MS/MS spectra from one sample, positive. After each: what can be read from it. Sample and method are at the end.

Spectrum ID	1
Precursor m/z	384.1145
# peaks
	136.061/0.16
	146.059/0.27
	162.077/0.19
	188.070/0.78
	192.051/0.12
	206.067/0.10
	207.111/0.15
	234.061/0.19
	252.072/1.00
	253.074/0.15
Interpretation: Likely S-N6-succinyladenosine, O=C(O)CC(Nc1ncnc2c1ncn2C1OC(CO)C(O)C1O)C(=O)O (C14H17N5O8, [M+H]+). Estimated probability 0.87. tR 0.7 min.
Assigned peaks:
  252.072 = C9H10N5O4+
  206.067 = C8H8N5O2+
  192.051 = C7H6N5O2+
  188.070 = C11H10NO2+
  146.059 = C9H8NO+
Ranked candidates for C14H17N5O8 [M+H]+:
  S-N6-succinyladenosine, O=C(O)CC(Nc1ncnc2c1ncn2C1OC(CO)C(O)C1O)C(=O)O (87%)
  something else (13%)

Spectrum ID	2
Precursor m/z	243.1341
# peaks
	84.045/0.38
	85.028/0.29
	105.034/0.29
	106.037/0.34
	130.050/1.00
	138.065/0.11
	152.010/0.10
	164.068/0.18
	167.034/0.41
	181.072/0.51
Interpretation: Tentative composition C11H19N2O4+. Estimated probability 0.59. tR 0.7 min.
Assigned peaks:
  130.050 = C5H8NO3+
  105.034 = C7H5O+
  85.028 = C4H5O2+
  84.045 = C4H6NO+

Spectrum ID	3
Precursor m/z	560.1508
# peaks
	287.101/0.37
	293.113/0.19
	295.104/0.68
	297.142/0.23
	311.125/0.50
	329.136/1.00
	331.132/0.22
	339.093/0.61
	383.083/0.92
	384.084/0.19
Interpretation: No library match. Tentative formulas, best first: C25H26N3O12+ (95% of fragment height). tR 1.5 min.

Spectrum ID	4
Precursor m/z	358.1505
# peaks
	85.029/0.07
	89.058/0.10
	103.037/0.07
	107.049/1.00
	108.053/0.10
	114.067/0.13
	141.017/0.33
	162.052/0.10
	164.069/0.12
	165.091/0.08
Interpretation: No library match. No formula scored well. By mass alone: 107.049 C7H7O+. tR 2.4 min.

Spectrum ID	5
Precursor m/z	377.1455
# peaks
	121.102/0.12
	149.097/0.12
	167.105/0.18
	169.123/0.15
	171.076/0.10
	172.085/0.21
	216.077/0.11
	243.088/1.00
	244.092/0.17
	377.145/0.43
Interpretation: Likely Riboflavin, Cc1cc2nc3c(=O)[nH]c(=O)nc-3n(CC(O)C(O)C(O)CO)c2cc1C (C17H20N4O6, [M+H]+). Estimated probability 0.86. tR 2.8 min.
Assigned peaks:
  377.145 = C17H21N4O6+ precursor
  243.088 = C12H11N4O2+
  216.077 = C11H10N3O2+
  171.076 = C7H11N2O3+
  169.123 = C10H17O2+
  167.105 = C8H13N3O+•
  121.102 = C9H13+
Ranked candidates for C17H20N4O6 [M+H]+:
  Riboflavin, Cc1cc2nc3c(=O)[nH]c(=O)nc-3n(CC(O)C(O)C(O)CO)c2cc1C (86%)
  something else (14%)

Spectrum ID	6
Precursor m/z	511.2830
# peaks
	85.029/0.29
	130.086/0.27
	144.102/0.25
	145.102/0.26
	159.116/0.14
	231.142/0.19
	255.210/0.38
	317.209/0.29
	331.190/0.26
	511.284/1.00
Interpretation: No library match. No formula scored well. By mass alone: 144.102 C7H14NO2+, 130.086 C6H12NO2+. tR 4.3 min.

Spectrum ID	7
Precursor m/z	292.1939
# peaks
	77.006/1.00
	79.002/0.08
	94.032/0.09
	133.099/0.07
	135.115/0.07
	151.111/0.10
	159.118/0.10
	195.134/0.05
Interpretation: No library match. Tentative formulas, best first: C14H30NO3S+ (54% of fragment height). tR 4.4 min.

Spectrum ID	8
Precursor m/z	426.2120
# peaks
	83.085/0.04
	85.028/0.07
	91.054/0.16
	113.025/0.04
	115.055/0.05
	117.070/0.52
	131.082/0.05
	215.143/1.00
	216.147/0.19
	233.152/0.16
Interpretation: Tentative composition C21H32NO8+. Estimated probability 0.75. tR 5.3 min.
Assigned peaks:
  233.152 = C15H21O2+
  215.143 = C15H19O+
  117.070 = C9H9+
  115.055 = C9H7+
  91.054 = C7H7+
  85.028 = C4H5O2+
  83.085 = C6H11+

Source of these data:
Organism: Homo sapiens
Instrument: maXis
Study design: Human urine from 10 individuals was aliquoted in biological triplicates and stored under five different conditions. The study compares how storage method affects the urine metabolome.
Material: urine
Treatment: storage in freezer for 3 months
Data set: Urine Storage Study 5.16.22
